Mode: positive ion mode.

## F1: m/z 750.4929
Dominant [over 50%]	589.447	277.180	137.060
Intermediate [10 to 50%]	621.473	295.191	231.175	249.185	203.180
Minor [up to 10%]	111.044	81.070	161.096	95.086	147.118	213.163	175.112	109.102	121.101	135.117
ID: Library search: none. Tentative formulas, best first: C38H73NO11P+ (score 0.42, explains 97%). Low-mass fragments fit 147.118 C11H15+, 111.044 C6H7O2+, 95.086 C7H11+, 81.070 C6H9+. Eluted at 5.6 min.

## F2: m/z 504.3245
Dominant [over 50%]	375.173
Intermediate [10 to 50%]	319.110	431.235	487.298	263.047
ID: Tentatively CC(C)(C)c1cc2c(c(C(C)(C)C)c1)OP(=O)(O)Oc1c(cc(C(C)(C)C)cc1C(C)(C)C)C2 (C29H43O4P, [M+NH4]+). Eluted at 5.6 min.
Peaks: 487.298 C29H44O4P+ (loss of NH3); 431.235 C25H36O4P+ (loss of C4H11N); 375.173 C21H28O4P+; 319.110 C17H20O4P+; 263.047 C13H12O4P+
Ranked candidates for C29H43O4P [M+NH4]+: CC(C)(C)c1cc2c(c(C(C)(C)C)c1)OP(=O)(O)Oc1c(cc(C(C)(C)C)cc1C(C)(C)C)C2, p=63%; something else, p=37%

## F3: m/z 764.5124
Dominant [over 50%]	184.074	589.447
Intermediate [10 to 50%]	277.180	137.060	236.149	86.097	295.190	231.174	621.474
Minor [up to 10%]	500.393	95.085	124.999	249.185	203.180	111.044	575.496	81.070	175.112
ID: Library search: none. Formula: undetermined. Low-mass fragments fit 137.060 C8H9O2+, 95.085 C7H11+, 86.097 C5H12N+. Eluted at 5.6 min.

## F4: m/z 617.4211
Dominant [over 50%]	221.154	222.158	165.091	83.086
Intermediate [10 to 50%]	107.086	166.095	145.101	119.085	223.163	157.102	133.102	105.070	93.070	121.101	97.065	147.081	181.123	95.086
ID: Tentative composition C40H57O5+. This ion alone may not settle the call. Eluted at 5.6 min.
Peaks: 221.154 C14H21O2+; 181.123 C11H17O2+; 165.091 C10H13O2+; 157.102 C12H13+; 147.081 C10H11O+; 145.101 C11H13+; 133.102 C10H13+; 121.101 C9H13+; 119.085 C9H11+; 107.086 C8H11+; 105.070 C8H9+; 97.065 C6H9O+; 95.086 C7H11+; 93.070 C7H9+; 83.086 C6H11+

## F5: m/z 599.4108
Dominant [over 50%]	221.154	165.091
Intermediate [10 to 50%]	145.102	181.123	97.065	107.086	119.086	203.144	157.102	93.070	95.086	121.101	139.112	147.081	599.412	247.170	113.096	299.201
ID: Tentative composition C40H55O4+. Eluted at 5.6 min.
Peaks: 599.412 C40H55O4+ (precursor); 299.201 C20H27O2+; 247.170 C16H23O2+; 221.154 C14H21O2+; 203.144 C14H19O+; 181.123 C11H17O2+; 165.091 C10H13O2+; 157.102 C12H13+; 147.081 C10H11O+; 145.102 C11H13+; 139.112 C9H15O+; 121.101 C9H13+; 119.086 C9H11+; 113.096 C7H13O+; 107.086 C8H11+; 97.065 C6H9O+; 95.086 C7H11+; 93.070 C7H9+

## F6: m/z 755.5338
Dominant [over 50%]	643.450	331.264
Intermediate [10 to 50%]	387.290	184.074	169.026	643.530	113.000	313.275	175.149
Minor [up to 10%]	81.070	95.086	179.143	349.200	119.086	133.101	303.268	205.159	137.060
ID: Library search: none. Tentative formulas, best first: C41H76N2O8P+ (score 0.57, explains 93%). The first would be C41H75N2O8P as [M+H]+. If C41H76N2O8P+: assigned ions: 643.450 C39H64O5P+, 387.290 C25H39O3+, 331.264 C22H35O2+, 313.275 C19H37O3+, 303.268 C21H35O+, 205.159 C14H21O+, 184.074 C5H15NO4P+, 179.143 C12H19O+, 175.149 C13H19+, 169.026 C4H10O5P+, 137.060 C8H9O2+, 133.101 C10H13+, 119.086 C9H11+, 113.000 CH6O4P+, 95.086 C7H11+, 81.070 C6H9+. Eluted at 5.5 min.

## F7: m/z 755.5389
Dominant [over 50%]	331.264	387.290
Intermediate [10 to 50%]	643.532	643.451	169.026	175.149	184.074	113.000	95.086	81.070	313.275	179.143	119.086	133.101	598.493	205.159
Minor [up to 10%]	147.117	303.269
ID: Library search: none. Formula: undetermined. Low-mass fragments fit 147.117 C11H15+, 133.101 C10H13+, 119.086 C9H11+, 95.086 C7H11+, 81.070 C6H9+. Eluted at 5.7 min.

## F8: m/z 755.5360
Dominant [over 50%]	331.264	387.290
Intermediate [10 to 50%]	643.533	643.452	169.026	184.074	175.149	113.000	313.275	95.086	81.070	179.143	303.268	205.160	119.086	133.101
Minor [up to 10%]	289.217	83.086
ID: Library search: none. Tentative formulas, best first: C41H76N2O8P+ (score 0.20, explains 100%). Low-mass fragments fit 133.101 C10H13+, 119.086 C9H11+, 95.086 C7H11+, 83.086 C6H11+, 81.070 C6H9+. Eluted at 5.6 min.

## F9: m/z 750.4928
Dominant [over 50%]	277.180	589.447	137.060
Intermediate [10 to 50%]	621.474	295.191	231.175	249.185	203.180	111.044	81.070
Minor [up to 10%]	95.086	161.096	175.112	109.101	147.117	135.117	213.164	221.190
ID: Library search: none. Tentative formulas, best first: C38H73NO11P+ (score 0.49, explains 100%). Low-mass fragments fit 147.117 C11H15+, 135.117 C10H15+, 111.044 C6H7O2+, 109.101 C8H13+, 95.086 C7H11+, 81.070 C6H9+. Eluted at 5.5 min.

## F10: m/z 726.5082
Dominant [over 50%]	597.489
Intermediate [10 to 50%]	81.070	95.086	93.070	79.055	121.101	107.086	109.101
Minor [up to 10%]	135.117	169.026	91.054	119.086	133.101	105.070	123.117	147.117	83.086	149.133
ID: [M+NH4]+ of C40H69O8P; a weak lead is CCC=CCC=CCC=CCCCCCCCC(=O)OC(COC(=O)CCCCCCCC=CCC=CCCCCC)COP(=O)(O)OC or something close to it. Likely class: Glycerophospholipids. Eluted at 5.5 min.
Peaks: 597.489 C39H65O4+; 169.026 C4H10O5P+; 149.133 C11H17+; 147.117 C11H15+; 135.117 C10H15+; 133.101 C10H13+; 123.117 C9H15+; 121.101 C9H13+; 119.086 C9H11+; 109.101 C8H13+; 107.086 C8H11+; 105.070 C8H9+; 95.086 C7H11+; 93.070 C7H9+; 91.054 C7H7+; 83.086 C6H11+; 81.070 C6H9+; 79.055 C6H7+
Ranked candidates for C40H69O8P [M+NH4]+: CCC=CCC=CCC=CCCCCCCCC(=O)OC(COC(=O)CCCCCCCC=CCC=CCCCCC)COP(=O)(O)OC, p=66%; CCC=CCC=CCC=CCCCCCCCCCC(=O)OC(COC(=O)CCCCCCCC=CCC=CCCC)COP(=O)(O)OC, p=4%; something else, p=30%

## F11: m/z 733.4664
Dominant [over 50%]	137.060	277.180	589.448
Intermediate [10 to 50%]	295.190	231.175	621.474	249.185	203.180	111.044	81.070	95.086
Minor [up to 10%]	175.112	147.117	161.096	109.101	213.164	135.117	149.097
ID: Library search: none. Tentative formulas, best first: C38H70O11P+ (score 0.44, explains 100%); C45H65O8+ (score 0.13, explains 95%). Low-mass fragments fit 149.097 C10H13O+, 147.117 C11H15+, 135.117 C10H15+, 111.044 C6H7O2+, 109.101 C8H13+, 95.086 C7H11+, 81.070 C6H9+. Eluted at 5.6 min.

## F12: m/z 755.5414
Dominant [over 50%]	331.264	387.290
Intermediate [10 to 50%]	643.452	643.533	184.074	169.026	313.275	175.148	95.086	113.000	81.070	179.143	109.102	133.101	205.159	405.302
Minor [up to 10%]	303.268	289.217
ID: Tentative composition C42H77NO8P+. The selected precursor is its M+1 isotope peak. Eluted at 5.6 min.

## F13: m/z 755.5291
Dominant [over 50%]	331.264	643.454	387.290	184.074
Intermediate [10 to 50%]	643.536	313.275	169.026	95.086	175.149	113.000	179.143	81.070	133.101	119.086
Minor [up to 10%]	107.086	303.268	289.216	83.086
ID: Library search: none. Tentative formulas, best first: C40H76NaO11+ (score 0.17, explains 94%). Low-mass fragments fit 133.101 C10H13+, 119.086 C9H11+, 107.086 C8H11+, 95.086 C7H11+, 83.086 C6H11+, 81.070 C6H9+. Eluted at 5.6 min.

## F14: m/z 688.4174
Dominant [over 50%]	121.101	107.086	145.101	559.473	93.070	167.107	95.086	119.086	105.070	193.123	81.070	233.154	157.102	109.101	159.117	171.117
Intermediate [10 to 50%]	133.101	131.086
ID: A weak lead: PE 28:1;O2, C33H64NO10P, [M+Na]+. This ion alone may not settle the call. Eluted at 5.6 min.
Peaks: 233.154 C15H21O2+; 193.123 C12H17O2+; 171.117 C13H15+; 167.107 C10H15O2+; 159.117 C12H15+; 157.102 C12H13+; 145.101 C11H13+; 133.101 C10H13+; 131.086 C10H11+; 121.101 C9H13+; 119.086 C9H11+; 109.101 C8H13+; 107.086 C8H11+; 105.070 C8H9+; 95.086 C7H11+; 93.070 C7H9+; 81.070 C6H9+

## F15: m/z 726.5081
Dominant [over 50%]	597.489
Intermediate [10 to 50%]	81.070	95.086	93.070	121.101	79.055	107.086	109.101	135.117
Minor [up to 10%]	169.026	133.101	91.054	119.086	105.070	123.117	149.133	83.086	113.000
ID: [M+NH4]+ of C40H69O8P; a weak lead is CCC=CCC=CCC=CCCCCCCCC(=O)OC(COC(=O)CCCCCCCC=CCC=CCCCCC)COP(=O)(O)OC or something close to it. Likely class: Glycerophospholipids. Eluted at 5.6 min.
Peaks: 597.489 C39H65O4+; 169.026 C4H10O5P+; 149.133 C11H17+; 135.117 C10H15+; 133.101 C10H13+; 123.117 C9H15+; 121.101 C9H13+; 119.086 C9H11+; 113.000 CH6O4P+; 109.101 C8H13+; 107.086 C8H11+; 105.070 C8H9+; 95.086 C7H11+; 93.070 C7H9+; 91.054 C7H7+; 83.086 C6H11+; 81.070 C6H9+; 79.055 C6H7+
Ranked candidates for C40H69O8P [M+NH4]+: CCC=CCC=CCC=CCCCCCCCC(=O)OC(COC(=O)CCCCCCCC=CCC=CCCCCC)COP(=O)(O)OC, p=66%; CCC=CCC=CCC=CCCCCCCCCCC(=O)OC(COC(=O)CCCCCCCC=CCC=CCCC)COP(=O)(O)OC, p=4%; something else, p=30%

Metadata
Source: Cucumis melo
MS platform: Q Exactive
Material: leaf 2
Treatment: Pseudomonas 1606 and 3610 together
Project: bacterized plants
Tags: Bacterized plants
